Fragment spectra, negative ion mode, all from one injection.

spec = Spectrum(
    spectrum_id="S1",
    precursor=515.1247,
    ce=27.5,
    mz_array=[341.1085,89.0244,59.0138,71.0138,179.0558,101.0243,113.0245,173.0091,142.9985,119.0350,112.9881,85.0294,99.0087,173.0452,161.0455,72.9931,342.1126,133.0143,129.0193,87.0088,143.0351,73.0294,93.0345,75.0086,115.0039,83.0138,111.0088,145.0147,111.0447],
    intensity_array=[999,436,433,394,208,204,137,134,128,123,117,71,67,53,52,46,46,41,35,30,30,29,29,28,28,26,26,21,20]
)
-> Likely formula C18H28O17 ([M-H]-, ion C18H27O17-).
Peak assignments: m/z 179.0558 C6H11O6- | m/z 173.0452 C7H9O5- | m/z 173.0091 C6H5O6- | m/z 161.0455 C6H9O5- | m/z 142.9985 C5H3O5- | m/z 133.0143 C4H5O5- | m/z 119.0350 C4H7O4- | m/z 113.0245 C5H5O3- | m/z 112.9881 C4HO4- | m/z 101.0243 C4H5O3- | m/z 99.0087 C4H3O3- | m/z 89.0244 C3H5O3- | m/z 85.0294 C4H5O2- | m/z 72.9931 C2HO3- | m/z 71.0138 C3H3O2- | m/z 59.0138 C2H3O2-

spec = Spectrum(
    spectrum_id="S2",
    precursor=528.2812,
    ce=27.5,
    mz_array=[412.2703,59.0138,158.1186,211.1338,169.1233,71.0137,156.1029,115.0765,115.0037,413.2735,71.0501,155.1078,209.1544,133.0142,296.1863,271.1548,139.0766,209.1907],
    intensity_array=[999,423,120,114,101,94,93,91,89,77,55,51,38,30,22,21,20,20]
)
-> Ion formula probably C26H42NO10-.
Peak assignments: m/z 412.2703 C22H38NO6- | m/z 211.1338 C12H19O3- | m/z 169.1233 C10H17O2- | m/z 158.1186 C8H16NO2- | m/z 156.1029 C8H14NO2- | m/z 155.1078 C9H15O2- | m/z 115.0765 C6H11O2- | m/z 115.0037 C4H3O4- | m/z 71.0501 C4H7O- | m/z 71.0137 C3H3O2- | m/z 59.0138 C2H3O2-

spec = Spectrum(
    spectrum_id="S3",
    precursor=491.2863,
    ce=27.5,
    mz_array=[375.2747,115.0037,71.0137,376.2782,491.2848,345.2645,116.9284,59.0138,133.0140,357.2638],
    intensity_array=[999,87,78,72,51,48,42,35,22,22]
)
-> Likely formula C24H44O10 ([M-H]-, ion C24H43O10-).

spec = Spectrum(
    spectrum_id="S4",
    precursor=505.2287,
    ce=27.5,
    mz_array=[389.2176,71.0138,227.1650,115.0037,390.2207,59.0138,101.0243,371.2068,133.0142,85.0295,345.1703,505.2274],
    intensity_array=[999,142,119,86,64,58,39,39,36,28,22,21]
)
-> Likely formula C23H38O12 ([M-H]-, ion C23H37O12-).

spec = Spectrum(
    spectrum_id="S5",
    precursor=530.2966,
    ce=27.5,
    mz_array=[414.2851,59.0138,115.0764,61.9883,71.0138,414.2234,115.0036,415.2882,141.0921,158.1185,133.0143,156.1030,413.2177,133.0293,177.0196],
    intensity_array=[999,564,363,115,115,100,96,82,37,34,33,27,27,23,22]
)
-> Low-mass fragments fit 115.0764 C6H11O2-, 115.0036 C4H3O4-, 71.0138 C3H3O2-, 59.0138 C2H3O2-.

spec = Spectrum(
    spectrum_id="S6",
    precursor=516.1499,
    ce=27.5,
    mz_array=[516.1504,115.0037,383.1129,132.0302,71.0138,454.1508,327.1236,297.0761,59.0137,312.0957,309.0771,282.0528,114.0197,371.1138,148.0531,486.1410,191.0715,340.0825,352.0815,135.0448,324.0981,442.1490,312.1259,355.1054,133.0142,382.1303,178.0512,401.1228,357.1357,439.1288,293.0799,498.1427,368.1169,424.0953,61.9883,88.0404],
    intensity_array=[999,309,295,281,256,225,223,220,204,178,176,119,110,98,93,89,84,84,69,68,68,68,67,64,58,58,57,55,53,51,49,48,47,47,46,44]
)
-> Neutral losses: CH2O to 486.1410. Low-mass fragments fit 115.0037 C4H3O4-, 114.0197 C4H4NO3-, 88.0404 C3H6NO2-, 71.0138 C3H3O2-, 59.0137 C2H3O2-.

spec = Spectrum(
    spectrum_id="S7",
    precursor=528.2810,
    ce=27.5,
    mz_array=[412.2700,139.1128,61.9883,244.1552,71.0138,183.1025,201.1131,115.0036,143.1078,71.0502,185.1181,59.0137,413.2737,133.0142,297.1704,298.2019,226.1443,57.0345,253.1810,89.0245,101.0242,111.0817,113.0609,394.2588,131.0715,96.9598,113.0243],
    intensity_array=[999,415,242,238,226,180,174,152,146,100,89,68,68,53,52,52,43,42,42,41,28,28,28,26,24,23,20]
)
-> Ion formula probably C26H42NO10-.
Peak assignments: m/z 253.1810 C15H25O3- | m/z 244.1552 C12H22NO4- | m/z 201.1131 C10H17O4- | m/z 185.1181 C10H17O3- | m/z 183.1025 C10H15O3- | m/z 143.1078 C8H15O2- | m/z 139.1128 C9H15O- | m/z 133.0142 C4H5O5- | m/z 115.0036 C4H3O4- | m/z 89.0245 C3H5O3- | m/z 71.0502 C4H7O- | m/z 71.0138 C3H3O2- | m/z 59.0137 C2H3O2- | m/z 57.0345 C3H5O-

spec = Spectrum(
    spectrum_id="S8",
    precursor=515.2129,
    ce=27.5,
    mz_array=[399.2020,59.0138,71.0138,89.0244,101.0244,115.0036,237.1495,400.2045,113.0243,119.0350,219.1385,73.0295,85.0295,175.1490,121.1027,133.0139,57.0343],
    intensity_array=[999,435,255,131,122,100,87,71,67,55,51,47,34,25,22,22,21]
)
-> Likely formula C24H36O12 ([M-H]-, ion C24H35O12-).

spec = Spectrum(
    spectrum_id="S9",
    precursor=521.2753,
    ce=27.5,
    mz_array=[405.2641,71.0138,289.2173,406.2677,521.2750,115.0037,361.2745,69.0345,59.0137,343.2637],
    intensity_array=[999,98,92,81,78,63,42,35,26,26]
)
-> Likely formula C28H42O9 ([M-H]-, ion C28H41O9-).

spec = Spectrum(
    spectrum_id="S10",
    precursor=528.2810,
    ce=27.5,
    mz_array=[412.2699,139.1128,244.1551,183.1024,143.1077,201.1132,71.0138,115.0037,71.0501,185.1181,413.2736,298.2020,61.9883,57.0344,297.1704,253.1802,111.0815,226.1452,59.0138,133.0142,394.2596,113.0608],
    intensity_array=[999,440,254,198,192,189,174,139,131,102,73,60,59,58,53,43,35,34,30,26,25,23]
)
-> Ion formula probably C26H42NO10-.
Peak assignments: m/z 201.1132 C10H17O4- | m/z 185.1181 C10H17O3- | m/z 183.1024 C10H15O3- | m/z 143.1077 C8H15O2- | m/z 139.1128 C9H15O- | m/z 115.0037 C4H3O4- | m/z 71.0501 C4H7O- | m/z 71.0138 C3H3O2- | m/z 57.0344 C3H5O-

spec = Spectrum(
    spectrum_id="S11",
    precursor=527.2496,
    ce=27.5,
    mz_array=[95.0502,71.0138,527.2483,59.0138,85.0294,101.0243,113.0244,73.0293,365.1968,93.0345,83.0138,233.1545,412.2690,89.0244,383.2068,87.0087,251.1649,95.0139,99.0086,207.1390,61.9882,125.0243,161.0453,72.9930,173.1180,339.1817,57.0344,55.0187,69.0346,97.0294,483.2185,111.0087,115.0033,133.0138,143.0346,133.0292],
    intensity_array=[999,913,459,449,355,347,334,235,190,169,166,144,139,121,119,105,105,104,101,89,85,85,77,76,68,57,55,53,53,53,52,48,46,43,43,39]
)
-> Ion formula probably C26H39O11-.
Peak assignments: m/z 527.2483 C26H39O11- (precursor) | m/z 365.1968 C20H29O6- | m/z 339.1817 C18H27O6- | m/z 233.1545 C15H21O2- | m/z 207.1390 C13H19O2- | m/z 173.1180 C9H17O3- | m/z 161.0453 C6H9O5- | m/z 143.0346 C6H7O4- | m/z 133.0138 C4H5O5- | m/z 125.0243 C6H5O3- | m/z 115.0033 C4H3O4- | m/z 113.0244 C5H5O3- | m/z 111.0087 C5H3O3- | m/z 101.0243 C4H5O3- | m/z 99.0086 C4H3O3- | m/z 97.0294 C5H5O2- | m/z 95.0502 C6H7O- | m/z 95.0139 C5H3O2- | m/z 93.0345 C6H5O- | m/z 89.0244 C3H5O3- | m/z 87.0087 C3H3O3- | m/z 85.0294 C4H5O2- | m/z 83.0138 C4H3O2- | m/z 73.0293 C3H5O2- | m/z 72.9930 C2HO3- | m/z 71.0138 C3H3O2- | m/z 69.0346 C4H5O- | m/z 59.0138 C2H3O2- | m/z 57.0344 C3H5O- | m/z 55.0187 C3H3O-

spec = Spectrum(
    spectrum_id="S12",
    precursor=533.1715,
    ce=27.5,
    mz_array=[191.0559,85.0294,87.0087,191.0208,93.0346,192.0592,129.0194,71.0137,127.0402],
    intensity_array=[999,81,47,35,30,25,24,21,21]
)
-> Ion formula probably C19H33O17-.
Peak assignments: m/z 191.0559 C7H11O6- | m/z 87.0087 C3H3O3- | m/z 85.0294 C4H5O2-

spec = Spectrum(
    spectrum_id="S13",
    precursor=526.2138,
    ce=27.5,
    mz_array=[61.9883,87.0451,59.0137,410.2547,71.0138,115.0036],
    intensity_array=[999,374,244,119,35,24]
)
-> Low-mass fragments fit 87.0451 C4H7O2-, 59.0137 C2H3O2-.

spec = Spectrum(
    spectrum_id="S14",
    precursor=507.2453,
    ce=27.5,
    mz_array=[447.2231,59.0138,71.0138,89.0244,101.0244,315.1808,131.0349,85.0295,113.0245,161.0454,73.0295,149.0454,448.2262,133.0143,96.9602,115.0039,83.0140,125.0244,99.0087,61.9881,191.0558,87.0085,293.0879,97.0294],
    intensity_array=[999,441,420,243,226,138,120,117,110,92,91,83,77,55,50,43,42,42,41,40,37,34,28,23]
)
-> Likely formula C21H36O10 ([M+CH3COO]-, ion C23H39O12-). Likely class: Prenol lipids.
Peak assignments: m/z 161.0454 C6H9O5- | m/z 149.0454 C5H9O5- | m/z 133.0143 C4H5O5- | m/z 131.0349 C5H7O4- | m/z 125.0244 C6H5O3- | m/z 115.0039 C4H3O4- | m/z 113.0245 C5H5O3- | m/z 101.0244 C4H5O3- | m/z 99.0087 C4H3O3- | m/z 89.0244 C3H5O3- | m/z 85.0295 C4H5O2- | m/z 83.0140 C4H3O2- | m/z 73.0295 C3H5O2- | m/z 71.0138 C3H3O2- | m/z 59.0138 C2H3O2-

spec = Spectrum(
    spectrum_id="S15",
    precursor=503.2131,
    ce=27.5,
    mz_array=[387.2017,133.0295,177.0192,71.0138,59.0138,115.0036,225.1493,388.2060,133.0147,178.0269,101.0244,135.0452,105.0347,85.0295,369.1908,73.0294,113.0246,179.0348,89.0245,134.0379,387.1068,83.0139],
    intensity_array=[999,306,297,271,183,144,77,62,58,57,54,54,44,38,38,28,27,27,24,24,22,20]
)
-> Likely formula C23H36O12 ([M-H]-, ion C23H35O12-).
Peak assignments: m/z 225.1493 C13H21O3- | m/z 177.0192 C9H5O4- | m/z 135.0452 C8H7O2- | m/z 133.0295 C8H5O2- | m/z 133.0147 C4H5O5- | m/z 115.0036 C4H3O4- | m/z 105.0347 C7H5O- | m/z 101.0244 C4H5O3- | m/z 71.0138 C3H3O2- | m/z 59.0138 C2H3O2-

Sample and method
Species named by the depositors: Solanum nigrum
Instrument: Q Exactive
Title: Reference metabolome of Solanum nigrum, several tissues, redundant spectra removed
